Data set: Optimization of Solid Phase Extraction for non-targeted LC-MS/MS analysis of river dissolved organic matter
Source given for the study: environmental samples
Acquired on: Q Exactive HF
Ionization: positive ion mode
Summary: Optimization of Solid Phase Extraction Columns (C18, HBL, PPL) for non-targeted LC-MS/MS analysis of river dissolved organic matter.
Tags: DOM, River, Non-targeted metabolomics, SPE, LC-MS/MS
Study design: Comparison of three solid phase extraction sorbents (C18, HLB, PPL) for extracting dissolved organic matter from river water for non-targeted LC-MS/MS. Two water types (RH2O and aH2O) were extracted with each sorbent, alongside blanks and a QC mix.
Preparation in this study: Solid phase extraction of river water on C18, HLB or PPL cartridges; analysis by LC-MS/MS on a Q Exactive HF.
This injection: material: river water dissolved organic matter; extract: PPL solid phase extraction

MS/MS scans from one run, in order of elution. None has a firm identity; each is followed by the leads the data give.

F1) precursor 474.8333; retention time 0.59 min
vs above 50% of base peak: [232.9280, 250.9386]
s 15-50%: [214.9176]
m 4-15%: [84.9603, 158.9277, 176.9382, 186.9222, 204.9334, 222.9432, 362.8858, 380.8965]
Likely inorganic or metal-containing ion.

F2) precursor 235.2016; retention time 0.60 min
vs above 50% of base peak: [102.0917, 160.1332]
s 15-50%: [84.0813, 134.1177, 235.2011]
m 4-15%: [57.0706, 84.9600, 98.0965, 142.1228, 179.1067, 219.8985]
Tentatively 1-[2-[bis(2-hydroxypropyl)amino]ethylamino]propan-2-ol, CC(O)CNCCN(CC(C)O)CC(C)O (C11H26N2O3, [M+H]+).
Peak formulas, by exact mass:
- 57.0706 C4H9+
- 84.0813 C5H10N+
- 98.0965 C6H12N+
- 102.0917 C5H12NO+
- 134.1177 C6H16NO2+
- 142.1228 C8H16NO+ (C3H11NO2 lost)
- 160.1332 C8H18NO2+ (C3H9NO lost)
- 235.2011 precursor
Possible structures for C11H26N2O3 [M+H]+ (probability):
- 1-[2-[bis(2-hydroxypropyl)amino]ethylamino]propan-2-ol, CC(O)CNCCN(CC(C)O)CC(C)O: 0.59
- not listed: 0.41

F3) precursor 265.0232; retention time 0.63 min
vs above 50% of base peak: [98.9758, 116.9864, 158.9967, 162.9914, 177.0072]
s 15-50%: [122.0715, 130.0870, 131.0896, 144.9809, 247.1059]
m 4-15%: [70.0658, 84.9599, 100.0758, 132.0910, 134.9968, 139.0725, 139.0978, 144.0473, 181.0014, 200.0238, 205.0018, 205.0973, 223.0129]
Reads as calcium adduct ion (CaC7H13O8+).

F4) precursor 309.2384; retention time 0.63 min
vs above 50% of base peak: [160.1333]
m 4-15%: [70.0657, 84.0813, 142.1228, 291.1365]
C14H33N2O5+; most likely C14H32N2O5 as [M+H]+. No structure assigned. Class: Organonitrogen compounds.
Peak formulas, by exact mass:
- 70.0657 C4H8N+
- 84.0813 C5H10N+
- 142.1228 C8H16NO+
- 160.1333 C8H18NO2+
Possible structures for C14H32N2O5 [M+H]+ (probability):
- CC(O)CN(CCN(CC(C)O)CC(O)CO)CC(C)O (in silico): 0.15
- not listed: 0.85

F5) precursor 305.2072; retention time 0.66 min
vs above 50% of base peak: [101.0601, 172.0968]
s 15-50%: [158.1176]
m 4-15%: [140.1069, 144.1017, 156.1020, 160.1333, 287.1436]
Tentative formulas, best first: C14H29N2O5+ 0.53. Top candidate: [M+H]+ of C14H28N2O5. If C14H29N2O5+: assigned ions: 172.0968 C8H14NO3+, 160.1333 C8H18NO2+, 158.1176 C8H16NO2+, 156.1020 C8H14NO2+, 144.1017 C7H14NO2+, 140.1069 C8H14NO+, 101.0601 C5H9O2+.

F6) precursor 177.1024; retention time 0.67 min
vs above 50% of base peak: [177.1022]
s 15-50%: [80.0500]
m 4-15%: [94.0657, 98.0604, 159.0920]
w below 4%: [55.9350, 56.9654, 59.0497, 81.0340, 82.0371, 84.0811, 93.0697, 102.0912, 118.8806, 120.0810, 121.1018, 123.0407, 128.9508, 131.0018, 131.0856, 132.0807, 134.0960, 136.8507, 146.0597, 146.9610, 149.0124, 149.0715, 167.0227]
Tentatively cotinine, CN1C(=O)CCC1c1cccnc1 (C10H12N2O, [M+H]+). A better scan would help confirm this.
Peak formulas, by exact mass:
- 59.0497 C3H7O+
- 80.0500 C5H6N+ (C5H7NO lost)
- 81.0340 C5H5O+ (C5H8N2 lost)
- 84.0811 C5H10N+ (C5H3NO lost)
- 93.0697 C7H9+ (C3H4N2O lost)
- 94.0657 C6H8N+ (C4H5NO lost)
- 98.0604 C5H8NO+ (C5H5N lost)
- 120.0810 C8H10N+ (C2H3NO lost)
- 121.1018 C9H13+ (CN2O lost)
- 132.0807 C9H10N+ (CH3NO lost)
- 134.0960 C9H12N+ (HNCO lost)
- 146.0597 C9H8NO+ (CH5N lost)
- 149.0715 C8H9N2O+ (C2H4 lost)
- 159.0920 C10H11N2+ (H2O lost)
- 177.1022 precursor
Possible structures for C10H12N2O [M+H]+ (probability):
- cotinine, CN1C(=O)CCC1c1cccnc1: 0.54
- not listed: 0.46

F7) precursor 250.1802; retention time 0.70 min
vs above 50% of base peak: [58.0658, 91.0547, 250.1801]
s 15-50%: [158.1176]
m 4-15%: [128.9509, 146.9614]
C15H24NO2+; most likely C15H24NO2 as [M]+. No structure assigned. Class: Benzene and substituted derivatives.
Peak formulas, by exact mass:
- 58.0658 C3H8N+
- 91.0547 C7H7+
- 158.1176 C8H16NO2+ (C7H8 lost)
- 250.1801 precursor
Possible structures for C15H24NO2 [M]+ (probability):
- C[N+](C)(CCCCCC(=O)O)Cc1ccccc1 (in silico): 0.23
- not listed: 0.77

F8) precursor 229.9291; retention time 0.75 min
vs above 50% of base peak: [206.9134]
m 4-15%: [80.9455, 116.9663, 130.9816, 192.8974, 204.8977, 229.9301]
Likely inorganic or metal-containing ion.
